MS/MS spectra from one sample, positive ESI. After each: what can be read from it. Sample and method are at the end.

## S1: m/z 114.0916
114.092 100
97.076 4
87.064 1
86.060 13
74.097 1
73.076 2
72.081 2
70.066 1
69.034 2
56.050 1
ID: Likely 1-Ethyl-2-pyrrolidinone, CCN1CCCC1=O (C6H11NO, [M+H]+). Estimated probability 0.75. Eluted at 9.5 min.
Annotated peaks: 114.092 C6H12NO+ (precursor); 86.060 C4H8NO+; 72.081 C4H10N+; 70.066 C4H8N+ pyrrolinium (proline/pyrrolidine immonium); 69.034 C4H5O+; 56.050 C3H6N+
Candidates for C6H11NO [M+H]+, with the chance of each: 0.75 1-Ethyl-2-pyrrolidinone, CCN1CCCC1=O; 0.25 other

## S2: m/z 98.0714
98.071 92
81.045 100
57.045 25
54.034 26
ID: C4H8N3+; most likely C4H7N3 as [M+H]+. No structure assigned. Estimated probability 0.84. Eluted at 9.5 min.
Annotated peaks: 98.071 C4H8N3+ (precursor); 81.045 C4H5N2+; 57.045 C2H5N2+; 54.034 C3H4N+

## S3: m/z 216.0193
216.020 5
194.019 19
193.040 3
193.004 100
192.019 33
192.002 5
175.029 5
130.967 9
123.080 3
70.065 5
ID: Probably not a sample metabolite as such: iron adduct ion, FeC6H12N2O3+. Estimated probability 0.62. Eluted at 9.5 min.

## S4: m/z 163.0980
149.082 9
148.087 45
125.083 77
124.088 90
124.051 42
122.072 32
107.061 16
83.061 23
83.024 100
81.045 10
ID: Ion formula C8H11N4+; adduct and structure open. Estimated probability 0.98. Eluted at 9.5 min.
Annotated peaks: 149.082 C7H9N4+; 125.083 C5H9N4+; 124.088 C6H10N3+; 122.072 C6H8N3+; 107.061 C6H7N2+; 83.061 C4H7N2+; 81.045 C4H5N2+

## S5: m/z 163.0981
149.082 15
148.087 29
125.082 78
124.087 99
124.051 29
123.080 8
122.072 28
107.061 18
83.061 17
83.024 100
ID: Ion formula C8H11N4+; adduct and structure open. Estimated probability 0.98. Eluted at 9.5 min.
Annotated peaks: 149.082 C7H9N4+; 125.082 C5H9N4+; 124.087 C6H10N3+; 122.072 C6H8N3+; 107.061 C6H7N2+; 83.061 C4H7N2+

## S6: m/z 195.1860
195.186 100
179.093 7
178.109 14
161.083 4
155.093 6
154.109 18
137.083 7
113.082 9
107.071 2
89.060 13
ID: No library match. No confident formula. Eluted at 9.5 min.

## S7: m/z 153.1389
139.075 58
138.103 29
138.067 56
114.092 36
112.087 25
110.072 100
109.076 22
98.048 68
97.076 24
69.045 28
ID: Ion formula probably C9H17N2+. The call may need more than this one scan. Much of the strong signal is not assigned to this ion. Eluted at 9.5 min.

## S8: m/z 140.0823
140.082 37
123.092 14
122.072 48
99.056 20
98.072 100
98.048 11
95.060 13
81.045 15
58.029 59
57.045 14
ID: C6H10N3O+; most likely C6H9N3O as [M+H]+. No structure assigned. Estimated probability 0.84. Eluted at 9.5 min.
Annotated peaks: 140.082 C6H10N3O+ (precursor); 122.072 C6H8N3+; 99.056 C4H7N2O+; 98.072 C4H8N3+; 95.060 C5H7N2+; 81.045 C4H5N2+; 58.029 C2H4NO+; 57.045 C2H5N2+

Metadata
Instrument: Q Exactive
Study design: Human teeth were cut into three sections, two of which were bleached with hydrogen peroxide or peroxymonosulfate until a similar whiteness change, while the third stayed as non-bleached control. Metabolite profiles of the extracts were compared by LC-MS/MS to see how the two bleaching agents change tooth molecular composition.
Run type: blank
Method: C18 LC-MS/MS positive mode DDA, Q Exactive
Project: phase 3 300 human teeth samples
Tags: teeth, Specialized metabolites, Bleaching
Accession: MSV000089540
